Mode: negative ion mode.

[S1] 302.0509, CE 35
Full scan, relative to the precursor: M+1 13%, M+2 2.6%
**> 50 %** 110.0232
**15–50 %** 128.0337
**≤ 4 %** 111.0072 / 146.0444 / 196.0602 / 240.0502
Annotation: Ion formula C11H12NO9-; adduct and structure open. Another ion of the same compound would help confirm this. Observed at 12.4 min.

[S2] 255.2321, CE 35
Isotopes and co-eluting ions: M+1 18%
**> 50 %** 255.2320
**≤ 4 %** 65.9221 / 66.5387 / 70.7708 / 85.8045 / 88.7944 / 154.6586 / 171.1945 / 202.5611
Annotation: Best ion formula, uncertain: C16H31O2-. A better scan would help confirm this. Observed at 12.4 min.

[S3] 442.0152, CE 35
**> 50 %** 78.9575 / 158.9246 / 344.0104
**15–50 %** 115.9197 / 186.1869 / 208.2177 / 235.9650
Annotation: Ion formula C10H14N5O11P2-; adduct and structure open. Much of the strong signal is not assigned to this ion. Observed at 12.5 min.

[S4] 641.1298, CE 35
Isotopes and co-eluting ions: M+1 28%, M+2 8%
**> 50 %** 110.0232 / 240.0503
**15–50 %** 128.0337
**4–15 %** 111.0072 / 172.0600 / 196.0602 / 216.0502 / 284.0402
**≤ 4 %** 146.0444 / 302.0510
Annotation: Ion formula C22H29N2O20-; adduct and structure open. Another ion of the same compound would help confirm this. Observed at 12.5 min.

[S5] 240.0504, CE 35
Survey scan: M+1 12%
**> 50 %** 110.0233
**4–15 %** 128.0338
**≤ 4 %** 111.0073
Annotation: Ion formula C10H10NO6-; adduct and structure open. A better scan would help confirm this. Observed at 12.6 min.

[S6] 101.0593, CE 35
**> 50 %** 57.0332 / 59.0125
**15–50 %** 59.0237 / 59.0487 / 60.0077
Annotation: Mass differences fit C3H6 to 59.0125. The spectrum may be mixed. Observed at 12.6 min.

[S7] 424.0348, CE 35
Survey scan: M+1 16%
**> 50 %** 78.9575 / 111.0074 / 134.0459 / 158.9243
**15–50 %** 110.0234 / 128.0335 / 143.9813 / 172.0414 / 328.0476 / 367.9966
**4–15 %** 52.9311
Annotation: Likely inorganic or metal-containing ion. A better scan would help confirm this. (p = 0.78). Observed at 12.6 min.

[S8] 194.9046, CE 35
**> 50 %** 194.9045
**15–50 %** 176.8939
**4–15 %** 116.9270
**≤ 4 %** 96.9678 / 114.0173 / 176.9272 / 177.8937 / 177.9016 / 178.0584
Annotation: Likely inorganic or metal-containing ion. (p = 0.80). Observed at 12.7 min.

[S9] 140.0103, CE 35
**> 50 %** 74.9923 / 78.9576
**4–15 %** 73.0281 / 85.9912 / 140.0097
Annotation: Best ion formula, uncertain: C4H2N3O3-. May be an in-source fragment. Much of the strong signal is not assigned to this ion. Observed at 12.8 min.

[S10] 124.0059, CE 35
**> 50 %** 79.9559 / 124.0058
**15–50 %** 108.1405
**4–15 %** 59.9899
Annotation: Likely inorganic or metal-containing ion. A better scan would help confirm this. (p = 0.78). Observed at 12.8 min.

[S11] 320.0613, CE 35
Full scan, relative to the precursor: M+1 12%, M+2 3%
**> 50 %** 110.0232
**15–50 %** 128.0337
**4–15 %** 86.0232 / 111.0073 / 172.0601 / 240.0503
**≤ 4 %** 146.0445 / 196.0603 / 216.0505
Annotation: Best ion formula, uncertain: C11H14NO10-. Another ion of the same compound would help confirm this. Observed at 12.8 min.

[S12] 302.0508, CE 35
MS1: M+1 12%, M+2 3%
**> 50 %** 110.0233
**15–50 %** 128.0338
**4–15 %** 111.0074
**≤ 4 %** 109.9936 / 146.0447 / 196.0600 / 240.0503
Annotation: Ion formula C11H12NO9-; adduct and structure open. Another ion of the same compound would help confirm this. Observed at 12.8 min.

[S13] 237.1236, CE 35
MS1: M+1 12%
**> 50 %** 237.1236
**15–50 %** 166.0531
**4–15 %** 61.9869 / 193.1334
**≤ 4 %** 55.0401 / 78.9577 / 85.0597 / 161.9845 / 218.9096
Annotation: Best ion formula, uncertain: C12H17N2O3-. A better scan would help confirm this. Observed at 12.9 min.

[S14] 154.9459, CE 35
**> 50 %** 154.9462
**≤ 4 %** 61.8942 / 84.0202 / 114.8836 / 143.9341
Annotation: Likely inorganic or metal-containing ion. (p = 0.65). Observed at 13.0 min.

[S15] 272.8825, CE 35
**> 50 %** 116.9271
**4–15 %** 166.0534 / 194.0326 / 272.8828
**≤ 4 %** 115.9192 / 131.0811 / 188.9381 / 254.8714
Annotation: Likely inorganic or metal-containing ion. (p = 0.80). Observed at 13.1 min.

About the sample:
Source: Mus musculus
Acquired on: Thermo Q Exactive Orbitrap
Health: normal pregnancy (euglycemic)
Time: embryonic day 15
Genotype: wild type dam
Material: fetal brain
Treatment: 13C-glucose infusion of dam for 3 hours
Title: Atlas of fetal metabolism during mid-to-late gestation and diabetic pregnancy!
